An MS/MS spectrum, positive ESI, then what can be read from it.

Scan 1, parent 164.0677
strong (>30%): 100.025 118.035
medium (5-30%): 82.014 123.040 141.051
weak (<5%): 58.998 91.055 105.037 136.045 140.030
Probably not a sample metabolite as such: magnesium adduct ion, MgC8H12O2+. This scan alone may not settle the call. RT = 431 s

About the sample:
Source: Arabidopsis thaliana
Acquired on: Q Exactive
Preparation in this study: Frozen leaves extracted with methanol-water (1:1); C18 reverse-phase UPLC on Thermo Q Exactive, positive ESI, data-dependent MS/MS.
Sample metadata: genotype: sulfotransferase 2a mutant; treatment: wounding; setting: ambient light; material: leaves; method: C18 reverse phase, positive ESI, Q Exactive; time: 1 h after wounding; extract: methanol-water (1:1)
Study: Athaliana WT mutant 0-6h positive mode
Accession: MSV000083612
